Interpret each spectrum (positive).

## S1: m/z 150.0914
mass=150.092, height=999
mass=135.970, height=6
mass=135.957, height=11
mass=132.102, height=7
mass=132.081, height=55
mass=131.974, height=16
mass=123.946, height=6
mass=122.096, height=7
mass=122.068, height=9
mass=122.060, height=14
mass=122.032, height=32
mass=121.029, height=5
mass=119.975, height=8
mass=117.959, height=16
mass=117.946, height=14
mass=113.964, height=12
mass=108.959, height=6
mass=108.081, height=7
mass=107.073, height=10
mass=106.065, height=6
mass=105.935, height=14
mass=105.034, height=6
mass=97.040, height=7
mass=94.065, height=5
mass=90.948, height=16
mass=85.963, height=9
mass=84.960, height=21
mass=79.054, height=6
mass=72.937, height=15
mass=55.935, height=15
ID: Likely formula C9H11NO ([M+H]+, ion C9H12NO+). RT 185 s.

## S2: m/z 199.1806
mass=199.181, height=500 precursor
mass=184.993, height=57
mass=154.123, height=51 C9H16NO+ (loss of C2H7N)
mass=144.998, height=40
mass=139.073, height=78
mass=130.982, height=34
mass=100.076, height=301 C5H10NO+ (loss of C6H13N)
mass=83.086, height=42 C6H11+
mass=74.097, height=999 C4H12N+
mass=69.070, height=39
ID: Tentatively 3-cyclohexyl-1,1-diethylurea, CCN(CC)C(=O)NC1CCCCC1 or a related isomer (C11H22N2O, [M+H]+). Likely class: Organic carbonic acids and derivatives. RT 177 s.
Ranked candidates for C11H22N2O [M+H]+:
3-cyclohexyl-1,1-diethylurea, CCN(CC)C(=O)NC1CCCCC1, p=0.28
none of these, p=0.72

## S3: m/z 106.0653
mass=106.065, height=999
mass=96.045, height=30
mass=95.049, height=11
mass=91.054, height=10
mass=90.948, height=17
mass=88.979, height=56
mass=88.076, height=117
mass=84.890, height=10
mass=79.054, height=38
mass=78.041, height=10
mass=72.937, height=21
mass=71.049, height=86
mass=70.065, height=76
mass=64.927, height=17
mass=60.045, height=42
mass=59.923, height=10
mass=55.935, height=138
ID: Ion formula probably C7H8N+. RT 184 s.

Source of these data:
MS platform: Q Exactive HF
Preparation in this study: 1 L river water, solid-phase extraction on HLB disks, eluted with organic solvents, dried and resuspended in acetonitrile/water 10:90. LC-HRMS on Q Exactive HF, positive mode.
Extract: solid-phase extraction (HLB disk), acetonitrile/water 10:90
Setting: river, Luxembourg monitoring
Material: river surface water
Method: LC-HRMS Q Exactive HF, positive mode
Study: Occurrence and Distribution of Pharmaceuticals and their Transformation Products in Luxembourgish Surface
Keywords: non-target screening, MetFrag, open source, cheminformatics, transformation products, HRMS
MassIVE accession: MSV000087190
